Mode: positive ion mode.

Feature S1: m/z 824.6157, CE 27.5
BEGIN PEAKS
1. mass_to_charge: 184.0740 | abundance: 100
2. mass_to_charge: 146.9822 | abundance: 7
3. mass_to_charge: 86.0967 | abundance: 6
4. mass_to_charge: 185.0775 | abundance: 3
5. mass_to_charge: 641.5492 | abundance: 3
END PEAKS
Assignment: Likely formula C47H86NO8P ([M+H]+, ion C47H87NO8P+). Likely class: Glycerophospholipids. This scan alone may not settle the call. The spectrum may be mixed. It comes off at 14.4 min.
Peak assignments: m/z 184.0740 C5H15NO4P+; m/z 86.0967 C5H12N+

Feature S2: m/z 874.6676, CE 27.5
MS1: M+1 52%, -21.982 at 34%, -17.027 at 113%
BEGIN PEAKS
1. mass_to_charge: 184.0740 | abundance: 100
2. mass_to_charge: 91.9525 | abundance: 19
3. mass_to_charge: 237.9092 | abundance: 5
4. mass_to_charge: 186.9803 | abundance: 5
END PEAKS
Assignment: Likely formula C52H92NO7P ([M+H]+, ion C52H93NO7P+). Likely class: Glycerophospholipids. It comes off at 14.4 min.
Peak assignments: m/z 186.9803 C6H4O5P+; m/z 184.0740 C5H15NO4P+

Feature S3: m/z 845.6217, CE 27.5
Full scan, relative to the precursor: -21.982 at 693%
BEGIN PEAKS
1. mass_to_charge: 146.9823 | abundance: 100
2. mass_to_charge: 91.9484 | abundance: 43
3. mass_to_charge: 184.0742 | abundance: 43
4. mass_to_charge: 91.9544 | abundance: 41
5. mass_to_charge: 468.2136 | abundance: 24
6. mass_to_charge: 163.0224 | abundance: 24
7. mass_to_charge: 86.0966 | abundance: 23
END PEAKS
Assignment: Likely the lipid PC O-40:5 (C48H88NO7P, [M+Na]+). The selected precursor is its M+1 isotope peak. It comes off at 14.4 min.

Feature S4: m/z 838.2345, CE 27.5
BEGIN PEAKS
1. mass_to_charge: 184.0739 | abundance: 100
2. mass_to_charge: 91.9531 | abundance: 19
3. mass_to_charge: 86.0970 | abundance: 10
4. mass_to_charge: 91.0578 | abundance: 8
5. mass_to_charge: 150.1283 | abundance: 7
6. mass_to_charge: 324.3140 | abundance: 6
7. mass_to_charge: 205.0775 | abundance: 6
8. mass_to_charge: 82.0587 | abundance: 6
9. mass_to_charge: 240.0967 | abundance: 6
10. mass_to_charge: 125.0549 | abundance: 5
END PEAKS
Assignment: Fragments with one fitting formula: 150.1283 C10H16N+, 86.0970 C5H12N+. The spectrum may be mixed. It comes off at 14.4 min.

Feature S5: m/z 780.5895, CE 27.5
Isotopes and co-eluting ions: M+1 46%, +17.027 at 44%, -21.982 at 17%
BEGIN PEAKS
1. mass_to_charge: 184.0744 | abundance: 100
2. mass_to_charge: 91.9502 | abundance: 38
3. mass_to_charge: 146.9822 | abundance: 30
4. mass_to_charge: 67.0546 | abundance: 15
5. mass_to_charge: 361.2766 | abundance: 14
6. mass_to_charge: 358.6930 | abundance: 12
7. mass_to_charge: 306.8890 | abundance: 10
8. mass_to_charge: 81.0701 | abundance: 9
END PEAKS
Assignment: Likely formula C45H82NO7P ([M+H]+, ion C45H83NO7P+). Likely class: Glycerophospholipids. It comes off at 14.5 min.
Peak assignments: m/z 361.2766 C23H37O3+; m/z 184.0744 C5H15NO4P+; m/z 81.0701 C6H9+; m/z 67.0546 C5H7+

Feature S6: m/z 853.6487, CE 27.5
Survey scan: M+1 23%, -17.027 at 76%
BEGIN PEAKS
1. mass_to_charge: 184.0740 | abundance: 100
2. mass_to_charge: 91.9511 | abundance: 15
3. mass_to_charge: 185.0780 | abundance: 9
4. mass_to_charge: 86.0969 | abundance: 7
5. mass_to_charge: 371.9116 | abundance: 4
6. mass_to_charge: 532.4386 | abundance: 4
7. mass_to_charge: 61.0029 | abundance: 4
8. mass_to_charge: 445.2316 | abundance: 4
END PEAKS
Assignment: Best ion formula, uncertain: C49H91NO8P+. It comes off at 14.5 min.

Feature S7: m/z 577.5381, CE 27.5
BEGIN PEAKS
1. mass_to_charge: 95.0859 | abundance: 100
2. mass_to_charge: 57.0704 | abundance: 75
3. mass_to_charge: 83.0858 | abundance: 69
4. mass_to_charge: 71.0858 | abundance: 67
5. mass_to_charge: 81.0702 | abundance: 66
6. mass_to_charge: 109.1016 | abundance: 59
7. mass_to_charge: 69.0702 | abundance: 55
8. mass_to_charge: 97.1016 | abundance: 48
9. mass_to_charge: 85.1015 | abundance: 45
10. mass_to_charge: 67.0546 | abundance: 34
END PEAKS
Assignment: Fragments with one fitting formula: 109.1016 C8H13+, 97.1016 C7H13+, 95.0859 C7H11+, 85.1015 C6H13+, 83.0858 C6H11+, 81.0702 C6H9+, 71.0858 C5H11+, 69.0702 C5H9+, 67.0546 C5H7+, 57.0704 C4H9+. Tentative formulas, best first: C41H69O+ (score 0.34, explains 100%). The spectrum may be mixed. It comes off at 14.6 min.

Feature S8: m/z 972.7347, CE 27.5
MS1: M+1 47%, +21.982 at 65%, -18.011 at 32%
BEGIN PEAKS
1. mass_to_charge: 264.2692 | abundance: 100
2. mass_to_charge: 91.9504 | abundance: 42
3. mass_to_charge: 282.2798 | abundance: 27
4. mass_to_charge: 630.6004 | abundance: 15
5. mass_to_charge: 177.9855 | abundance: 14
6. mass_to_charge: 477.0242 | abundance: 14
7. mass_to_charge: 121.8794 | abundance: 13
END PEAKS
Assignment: Likely the lipid Hex2Cer 42:2;O2 (C54H101NO13, [M+H]+). It comes off at 14.7 min.
Peak assignments: m/z 630.6004 C38H80NO5+; m/z 282.2798 C18H36NO+; m/z 264.2692 C18H34N+

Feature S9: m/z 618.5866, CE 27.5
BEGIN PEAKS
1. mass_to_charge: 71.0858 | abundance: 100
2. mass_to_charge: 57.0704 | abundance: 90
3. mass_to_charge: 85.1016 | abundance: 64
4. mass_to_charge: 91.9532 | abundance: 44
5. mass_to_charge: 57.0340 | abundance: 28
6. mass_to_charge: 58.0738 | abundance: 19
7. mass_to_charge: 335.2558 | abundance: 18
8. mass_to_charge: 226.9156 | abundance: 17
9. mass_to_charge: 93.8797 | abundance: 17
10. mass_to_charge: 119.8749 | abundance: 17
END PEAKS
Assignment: Fragments with one fitting formula: 85.1016 C6H13+, 71.0858 C5H11+, 57.0704 C4H9+, 57.0340 C3H5O+. The spectrum may be mixed. It comes off at 14.7 min.

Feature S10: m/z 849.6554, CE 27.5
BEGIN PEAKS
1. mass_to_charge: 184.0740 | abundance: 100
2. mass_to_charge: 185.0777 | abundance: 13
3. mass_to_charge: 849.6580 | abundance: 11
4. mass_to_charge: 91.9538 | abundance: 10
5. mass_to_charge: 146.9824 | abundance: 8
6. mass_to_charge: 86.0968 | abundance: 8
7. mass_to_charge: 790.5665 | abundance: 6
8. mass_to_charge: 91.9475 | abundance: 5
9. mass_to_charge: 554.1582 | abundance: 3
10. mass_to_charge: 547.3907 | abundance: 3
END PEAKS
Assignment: Likely the lipid PC O-42:6 (C50H90NO7P, [M+H]+). The selected precursor is its M+1 isotope peak. It comes off at 14.8 min.

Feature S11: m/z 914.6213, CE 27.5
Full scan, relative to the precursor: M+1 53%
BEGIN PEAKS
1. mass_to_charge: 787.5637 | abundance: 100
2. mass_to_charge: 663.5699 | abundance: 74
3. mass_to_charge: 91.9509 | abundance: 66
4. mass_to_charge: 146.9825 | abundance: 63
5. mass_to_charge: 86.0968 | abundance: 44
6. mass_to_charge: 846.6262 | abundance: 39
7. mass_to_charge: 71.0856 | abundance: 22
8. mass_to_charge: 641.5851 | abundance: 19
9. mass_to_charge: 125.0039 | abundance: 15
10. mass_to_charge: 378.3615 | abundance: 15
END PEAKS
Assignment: Fragments with one fitting formula: 86.0968 C5H12N+, 71.0856 C5H11+. Commonly read as 86.0968 (leucine or isoleucine immonium), though other structures fit. It comes off at 14.8 min.

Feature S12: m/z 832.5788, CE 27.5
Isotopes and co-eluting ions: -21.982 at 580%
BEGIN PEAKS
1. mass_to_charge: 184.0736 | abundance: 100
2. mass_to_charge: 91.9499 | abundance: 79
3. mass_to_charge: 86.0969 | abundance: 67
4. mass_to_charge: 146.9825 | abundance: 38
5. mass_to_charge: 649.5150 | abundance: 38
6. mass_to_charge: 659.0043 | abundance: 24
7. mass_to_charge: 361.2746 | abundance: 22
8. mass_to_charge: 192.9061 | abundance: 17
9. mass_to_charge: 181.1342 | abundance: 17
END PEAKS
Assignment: Likely formula C48H82NO8P ([M+H]+, ion C48H83NO8P+). Likely class: Glycerophospholipids. This scan alone may not settle the call. It comes off at 14.8 min.
Peak assignments: m/z 361.2746 C23H37O3+; m/z 184.0736 C5H15NO4P+; m/z 86.0969 C5H12N+

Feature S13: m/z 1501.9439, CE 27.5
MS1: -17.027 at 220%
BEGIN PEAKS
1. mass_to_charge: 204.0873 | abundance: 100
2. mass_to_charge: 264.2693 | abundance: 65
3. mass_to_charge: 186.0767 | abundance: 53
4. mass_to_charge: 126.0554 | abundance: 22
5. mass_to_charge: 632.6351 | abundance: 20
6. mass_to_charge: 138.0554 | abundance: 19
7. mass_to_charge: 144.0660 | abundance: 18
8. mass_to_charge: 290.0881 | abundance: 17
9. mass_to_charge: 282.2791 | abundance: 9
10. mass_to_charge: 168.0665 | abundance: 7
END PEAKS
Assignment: Likely formula C73H133N3O27 ([M+NH4]+, ion C73H137N4O27+). Another ion of the same compound would help confirm this. It comes off at 15.0 min.
Peak assignments: m/z 290.0881 C11H16NO8+; m/z 282.2791 C18H36NO+; m/z 264.2693 C18H34N+; m/z 204.0873 C8H14NO5+; m/z 186.0767 C8H12NO4+; m/z 168.0665 C8H10NO3+; m/z 144.0660 C6H10NO3+; m/z 138.0554 C7H8NO2+; m/z 126.0554 C6H8NO2+

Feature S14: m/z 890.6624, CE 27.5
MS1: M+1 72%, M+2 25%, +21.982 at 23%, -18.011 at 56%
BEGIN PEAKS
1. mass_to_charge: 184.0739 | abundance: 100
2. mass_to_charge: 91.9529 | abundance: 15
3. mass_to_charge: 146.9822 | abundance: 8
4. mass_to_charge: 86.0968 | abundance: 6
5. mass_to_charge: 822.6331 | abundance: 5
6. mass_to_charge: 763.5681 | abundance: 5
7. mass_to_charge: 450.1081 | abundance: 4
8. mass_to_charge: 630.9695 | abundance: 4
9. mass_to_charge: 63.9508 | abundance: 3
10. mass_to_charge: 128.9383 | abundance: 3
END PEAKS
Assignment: Likely the lipid PC 44:6 (C52H92NO8P, [M+H]+). It comes off at 15.1 min.
Peak assignments: m/z 763.5681 C45H80O7P+; m/z 184.0739 C5H15NO4P+; m/z 86.0968 C5H12N+

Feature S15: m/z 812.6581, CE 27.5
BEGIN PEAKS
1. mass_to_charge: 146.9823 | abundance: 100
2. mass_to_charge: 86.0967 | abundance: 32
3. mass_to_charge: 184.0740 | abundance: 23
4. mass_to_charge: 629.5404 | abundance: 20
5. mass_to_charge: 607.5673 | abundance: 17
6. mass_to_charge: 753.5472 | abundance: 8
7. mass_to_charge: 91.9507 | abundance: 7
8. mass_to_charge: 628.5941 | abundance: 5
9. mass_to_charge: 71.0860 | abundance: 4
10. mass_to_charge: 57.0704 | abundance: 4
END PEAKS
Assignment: A weak lead: PC O-37:0, C45H92NO7P, [M+Na]+. Another ion of the same compound would help confirm this. The spectrum may be mixed. It comes off at 15.1 min.
Peak assignments: m/z 146.9823 C2H5NaO4P+; m/z 86.0967 C5H12N+

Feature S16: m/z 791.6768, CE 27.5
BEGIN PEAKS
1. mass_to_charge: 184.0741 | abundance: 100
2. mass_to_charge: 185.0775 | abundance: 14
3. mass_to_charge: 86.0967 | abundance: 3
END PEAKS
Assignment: A weak lead: PC O-37:0, C45H92NO7P, [M+H]+. The selected precursor is its M+1 isotope peak. The spectrum may be mixed. It comes off at 15.2 min.

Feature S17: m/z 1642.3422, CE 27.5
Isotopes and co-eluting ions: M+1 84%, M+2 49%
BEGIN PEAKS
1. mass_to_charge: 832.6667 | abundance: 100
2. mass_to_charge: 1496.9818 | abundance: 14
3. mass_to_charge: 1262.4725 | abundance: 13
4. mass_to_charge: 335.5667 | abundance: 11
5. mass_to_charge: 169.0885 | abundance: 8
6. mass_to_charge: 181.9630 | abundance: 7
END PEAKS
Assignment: Best ion formula, uncertain: C96H182N2NaO16+. Another ion of the same compound would help confirm this. Much of the strong signal is not assigned to this ion. It comes off at 15.3 min.

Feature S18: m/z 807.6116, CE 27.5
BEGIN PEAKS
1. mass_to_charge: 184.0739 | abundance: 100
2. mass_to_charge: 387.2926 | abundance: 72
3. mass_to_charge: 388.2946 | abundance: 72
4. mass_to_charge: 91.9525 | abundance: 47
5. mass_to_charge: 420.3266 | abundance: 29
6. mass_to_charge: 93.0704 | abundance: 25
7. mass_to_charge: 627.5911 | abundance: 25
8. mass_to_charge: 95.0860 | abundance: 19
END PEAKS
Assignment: Fragments with one fitting formula: 95.0860 C7H11+, 93.0704 C7H9+. The spectrum may be mixed. It comes off at 15.5 min.

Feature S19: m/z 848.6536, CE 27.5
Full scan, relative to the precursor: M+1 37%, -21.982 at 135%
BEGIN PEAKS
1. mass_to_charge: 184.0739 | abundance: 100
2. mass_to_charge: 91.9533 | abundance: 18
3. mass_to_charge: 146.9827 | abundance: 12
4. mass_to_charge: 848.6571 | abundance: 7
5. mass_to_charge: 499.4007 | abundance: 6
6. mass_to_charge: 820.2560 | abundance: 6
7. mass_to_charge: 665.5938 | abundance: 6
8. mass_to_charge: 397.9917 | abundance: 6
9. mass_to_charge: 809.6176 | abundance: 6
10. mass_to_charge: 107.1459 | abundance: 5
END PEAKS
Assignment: A weak lead: PC O-42:6, C50H90NO7P, [M+H]+. This scan alone may not settle the call. It comes off at 15.5 min.
Peak assignments: m/z 848.6571 precursor; m/z 665.5938 C45H77O3+; m/z 184.0739 C5H15NO4P+

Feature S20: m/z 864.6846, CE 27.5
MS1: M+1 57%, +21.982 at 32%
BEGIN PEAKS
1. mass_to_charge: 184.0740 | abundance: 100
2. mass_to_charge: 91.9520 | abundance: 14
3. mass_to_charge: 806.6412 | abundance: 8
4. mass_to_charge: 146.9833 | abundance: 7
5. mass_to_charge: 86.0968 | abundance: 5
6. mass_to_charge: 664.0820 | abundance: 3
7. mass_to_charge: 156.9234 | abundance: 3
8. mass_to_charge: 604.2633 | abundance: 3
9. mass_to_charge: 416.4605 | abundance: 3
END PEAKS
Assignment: Best ion formula, uncertain: C51H95NO7P+. It comes off at 15.6 min.
Peak assignments: m/z 806.6412 C48H89NO6P+ (C3H6O lost); m/z 184.0740 C5H15NO4P+; m/z 146.9833 C4H4O4P+; m/z 86.0968 C5H12N+

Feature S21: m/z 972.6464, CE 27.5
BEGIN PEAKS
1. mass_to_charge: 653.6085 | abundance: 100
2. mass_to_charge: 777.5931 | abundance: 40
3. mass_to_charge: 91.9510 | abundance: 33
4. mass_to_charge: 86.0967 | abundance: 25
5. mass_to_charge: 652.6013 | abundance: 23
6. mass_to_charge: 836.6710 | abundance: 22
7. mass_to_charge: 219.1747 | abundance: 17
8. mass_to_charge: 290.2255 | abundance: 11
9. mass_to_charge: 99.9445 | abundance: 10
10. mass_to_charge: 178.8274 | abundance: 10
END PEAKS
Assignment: Fragments with one fitting formula: 86.0967 C5H12N+. Commonly read as 86.0967 (leucine or isoleucine immonium), though other structures fit. The spectrum may be mixed. It comes off at 15.6 min.

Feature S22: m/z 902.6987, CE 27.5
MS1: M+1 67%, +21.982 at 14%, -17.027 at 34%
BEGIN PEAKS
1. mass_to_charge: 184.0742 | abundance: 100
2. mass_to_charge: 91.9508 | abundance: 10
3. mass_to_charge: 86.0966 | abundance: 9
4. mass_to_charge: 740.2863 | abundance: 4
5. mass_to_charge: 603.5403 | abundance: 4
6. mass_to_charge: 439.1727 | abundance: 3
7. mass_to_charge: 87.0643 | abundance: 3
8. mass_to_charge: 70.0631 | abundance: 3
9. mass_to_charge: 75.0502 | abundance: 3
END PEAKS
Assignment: Likely the lipid PC O-46:7 (C54H96NO7P, [M+H]+). It comes off at 15.6 min.
Peak assignments: m/z 184.0742 C5H15NO4P+; m/z 86.0966 C5H12N+

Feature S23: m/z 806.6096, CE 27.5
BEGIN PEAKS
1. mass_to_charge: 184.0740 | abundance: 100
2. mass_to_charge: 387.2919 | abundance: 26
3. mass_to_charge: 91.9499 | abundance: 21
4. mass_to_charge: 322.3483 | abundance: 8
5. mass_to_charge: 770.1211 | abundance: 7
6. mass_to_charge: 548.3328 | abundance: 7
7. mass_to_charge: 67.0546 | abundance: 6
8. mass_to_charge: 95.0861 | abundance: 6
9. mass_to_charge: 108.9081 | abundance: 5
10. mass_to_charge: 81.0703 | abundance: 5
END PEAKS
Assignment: Fragments with one fitting formula: 95.0861 C7H11+, 81.0703 C6H9+, 67.0546 C5H7+. The spectrum may be mixed. It comes off at 15.6 min.

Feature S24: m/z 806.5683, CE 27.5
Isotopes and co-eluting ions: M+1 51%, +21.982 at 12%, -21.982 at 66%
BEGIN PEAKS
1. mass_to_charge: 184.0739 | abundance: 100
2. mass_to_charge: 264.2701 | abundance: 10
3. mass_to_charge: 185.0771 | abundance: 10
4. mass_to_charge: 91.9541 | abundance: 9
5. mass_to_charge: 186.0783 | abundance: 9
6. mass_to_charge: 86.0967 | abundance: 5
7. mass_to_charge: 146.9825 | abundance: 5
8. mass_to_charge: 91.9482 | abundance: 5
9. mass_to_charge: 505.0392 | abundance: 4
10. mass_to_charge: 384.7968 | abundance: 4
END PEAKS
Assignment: Likely formula C46H80NO8P ([M+H]+, ion C46H81NO8P+). Likely class: Glycerophospholipids. It comes off at 16.0 min.
Peak assignments: m/z 264.2701 C18H34N+; m/z 184.0739 C5H15NO4P+; m/z 86.0967 C5H12N+

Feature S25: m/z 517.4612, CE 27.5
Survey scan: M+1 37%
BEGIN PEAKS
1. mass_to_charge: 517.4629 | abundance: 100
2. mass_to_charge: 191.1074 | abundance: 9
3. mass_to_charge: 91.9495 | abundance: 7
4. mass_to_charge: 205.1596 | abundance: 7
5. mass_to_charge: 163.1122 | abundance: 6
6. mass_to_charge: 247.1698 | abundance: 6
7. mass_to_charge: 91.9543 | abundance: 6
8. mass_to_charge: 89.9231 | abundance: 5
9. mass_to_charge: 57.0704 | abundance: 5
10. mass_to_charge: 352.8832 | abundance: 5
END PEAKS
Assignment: Best ion formula, uncertain: C34H61O3+. It comes off at 16.1 min.
Possible structures for C34H60O3 [M+H]+ (probability): 0.13 CCCCCCCCCCCCCCCCCCOC(=O)CCc1cc(C(C)C)c(O)c(C(C)(C)C)c1; 0.04 octadecyl 2-(3,5-ditert-butyl-4-hydroxyphenyl)acetate, CCCCCCCCCCCCCCCCCCOC(=O)Cc1cc(C(C)(C)C)c(O)c(C(C)(C)C)c1; 0.03 CCCCCCCCCCCCCCCCCCC(Cc1cc(C(C)C)c(O)c(C(C)(C)C)c1)C(=O)O; 0.80 none of these
Peak assignments: m/z 517.4629 precursor; m/z 247.1698 C16H23O2+; m/z 205.1596 C14H21O+; m/z 191.1074 C12H15O2+; m/z 163.1122 C11H15O+; m/z 57.0704 C4H9+

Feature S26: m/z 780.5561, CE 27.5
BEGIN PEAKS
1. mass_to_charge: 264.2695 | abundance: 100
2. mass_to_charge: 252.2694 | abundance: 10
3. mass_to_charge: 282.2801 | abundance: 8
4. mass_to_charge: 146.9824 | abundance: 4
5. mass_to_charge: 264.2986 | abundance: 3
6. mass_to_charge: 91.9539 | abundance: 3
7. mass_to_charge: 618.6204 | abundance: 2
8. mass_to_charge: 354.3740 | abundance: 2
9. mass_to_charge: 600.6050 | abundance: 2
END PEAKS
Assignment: A weak lead: PC 34:2, C42H80NO8P, [M+Na]+. Another ion of the same compound would help confirm this. The spectrum may be mixed. It comes off at 16.2 min.
Peak assignments: m/z 282.2801 C18H36NO+; m/z 264.2695 C18H34N+; m/z 252.2694 C17H34N+

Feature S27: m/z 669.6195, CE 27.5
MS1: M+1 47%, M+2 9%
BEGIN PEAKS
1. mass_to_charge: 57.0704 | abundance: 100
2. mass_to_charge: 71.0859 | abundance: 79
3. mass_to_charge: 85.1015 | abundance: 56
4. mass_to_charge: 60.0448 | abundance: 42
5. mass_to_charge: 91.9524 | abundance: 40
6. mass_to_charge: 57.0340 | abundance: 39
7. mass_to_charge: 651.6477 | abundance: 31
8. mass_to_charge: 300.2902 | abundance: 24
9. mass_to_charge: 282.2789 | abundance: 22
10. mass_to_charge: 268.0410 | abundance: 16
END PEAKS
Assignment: Fragments with one fitting formula: 85.1015 C6H13+, 71.0859 C5H11+, 60.0448 C2H6NO+, 57.0704 C4H9+, 57.0340 C3H5O+. Tentative formulas, best first: C40H81N2O5+ (score 0.10, explains 63%). It comes off at 16.3 min.

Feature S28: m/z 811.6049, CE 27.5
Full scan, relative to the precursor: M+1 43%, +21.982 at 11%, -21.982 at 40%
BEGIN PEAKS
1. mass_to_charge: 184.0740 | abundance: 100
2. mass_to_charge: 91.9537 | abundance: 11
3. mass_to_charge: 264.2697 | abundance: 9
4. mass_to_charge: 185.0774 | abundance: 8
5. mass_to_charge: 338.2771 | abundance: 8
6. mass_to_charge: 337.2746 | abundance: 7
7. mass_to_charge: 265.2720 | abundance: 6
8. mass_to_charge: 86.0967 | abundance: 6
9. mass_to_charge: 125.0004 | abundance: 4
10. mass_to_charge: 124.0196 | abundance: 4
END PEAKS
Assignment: Likely the lipid PC 38:4 (C46H84NO8P, [M+H]+). The selected precursor is its M+1 isotope peak. It comes off at 16.5 min.

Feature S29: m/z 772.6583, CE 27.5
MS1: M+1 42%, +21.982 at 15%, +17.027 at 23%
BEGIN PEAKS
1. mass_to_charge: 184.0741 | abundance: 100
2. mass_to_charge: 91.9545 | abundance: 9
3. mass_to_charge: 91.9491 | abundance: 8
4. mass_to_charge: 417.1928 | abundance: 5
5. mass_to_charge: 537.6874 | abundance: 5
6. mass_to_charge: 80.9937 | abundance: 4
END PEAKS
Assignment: A weak lead: PE O-40:0, C45H92NO7P, [M+H-H2O]+. It comes off at 16.5 min.
Peak assignments: m/z 184.0741 C5H15NO4P+

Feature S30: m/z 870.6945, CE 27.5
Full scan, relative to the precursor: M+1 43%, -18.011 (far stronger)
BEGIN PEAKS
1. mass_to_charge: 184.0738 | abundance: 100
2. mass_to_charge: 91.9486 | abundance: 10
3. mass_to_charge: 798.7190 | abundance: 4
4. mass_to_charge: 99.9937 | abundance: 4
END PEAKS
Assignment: Likely formula C50H96NO8P ([M+H]+, ion C50H97NO8P+). It comes off at 16.6 min.
Peak assignments: m/z 184.0738 C5H15NO4P+

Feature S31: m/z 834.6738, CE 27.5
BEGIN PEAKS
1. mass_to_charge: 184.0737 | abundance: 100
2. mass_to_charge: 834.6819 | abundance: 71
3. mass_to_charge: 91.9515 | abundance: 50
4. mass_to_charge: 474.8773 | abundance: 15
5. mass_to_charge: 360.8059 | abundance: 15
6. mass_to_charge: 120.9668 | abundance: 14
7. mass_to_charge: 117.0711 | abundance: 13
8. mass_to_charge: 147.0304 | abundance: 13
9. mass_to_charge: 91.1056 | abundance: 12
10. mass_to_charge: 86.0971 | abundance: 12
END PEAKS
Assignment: Fragments with one fitting formula: 117.0711 C9H9+, 86.0971 C5H12N+. The spectrum may be mixed. It comes off at 16.8 min.

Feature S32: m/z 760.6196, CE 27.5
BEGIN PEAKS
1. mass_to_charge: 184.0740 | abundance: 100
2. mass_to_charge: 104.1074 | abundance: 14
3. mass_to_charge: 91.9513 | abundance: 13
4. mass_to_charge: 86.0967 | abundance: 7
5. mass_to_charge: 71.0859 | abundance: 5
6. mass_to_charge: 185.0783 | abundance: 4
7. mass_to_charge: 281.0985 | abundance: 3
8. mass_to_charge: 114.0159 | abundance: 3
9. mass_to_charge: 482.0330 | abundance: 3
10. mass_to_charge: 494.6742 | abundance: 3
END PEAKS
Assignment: Likely the lipid PC O-35:1 (C43H86NO7P, [M+H]+). This scan alone may not settle the call. The spectrum may be mixed. It comes off at 16.8 min.
Peak assignments: m/z 184.0740 C5H15NO4P+; m/z 104.1074 C5H14NO+; m/z 86.0967 C5H12N+; m/z 71.0859 C5H11+

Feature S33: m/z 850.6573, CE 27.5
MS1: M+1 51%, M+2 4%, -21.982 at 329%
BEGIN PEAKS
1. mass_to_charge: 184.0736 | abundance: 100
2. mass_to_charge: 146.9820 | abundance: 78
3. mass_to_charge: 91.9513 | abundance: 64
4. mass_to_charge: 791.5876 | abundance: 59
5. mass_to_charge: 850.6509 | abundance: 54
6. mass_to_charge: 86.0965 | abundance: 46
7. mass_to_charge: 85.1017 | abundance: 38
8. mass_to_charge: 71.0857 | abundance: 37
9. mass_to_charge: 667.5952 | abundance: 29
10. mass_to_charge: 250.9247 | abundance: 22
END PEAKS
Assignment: Precursor loses C3H9N to 791.5876. Fragments with one fitting formula: 86.0965 C5H12N+, 85.1017 C6H13+, 71.0857 C5H11+. It comes off at 17.0 min.

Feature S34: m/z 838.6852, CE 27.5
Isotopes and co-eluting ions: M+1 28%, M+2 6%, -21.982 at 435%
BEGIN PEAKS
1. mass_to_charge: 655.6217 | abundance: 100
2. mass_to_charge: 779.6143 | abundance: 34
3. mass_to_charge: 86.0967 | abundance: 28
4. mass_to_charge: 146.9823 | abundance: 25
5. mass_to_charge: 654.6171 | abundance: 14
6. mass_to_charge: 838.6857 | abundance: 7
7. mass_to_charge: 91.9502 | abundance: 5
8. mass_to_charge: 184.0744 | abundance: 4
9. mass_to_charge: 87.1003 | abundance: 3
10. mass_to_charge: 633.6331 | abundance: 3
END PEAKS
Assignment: Ion formula C47H95N2NaO6P+; adduct and structure open. Likely class: Sphingolipids. The selected precursor is its M+1 isotope peak. It comes off at 17.0 min.

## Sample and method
Organism or sample type: Mus musculus
Instrument: Thermo Q Exactive Orbitrap
Sample: medium: high-fat diet; material: blood plasma; treatment: dimethyl fumarate; diet: HFD; chromatography: Reversed phase; Thermo Acclaim C30 (150 x 2.1mm,3um); sample source: Plasma
Title: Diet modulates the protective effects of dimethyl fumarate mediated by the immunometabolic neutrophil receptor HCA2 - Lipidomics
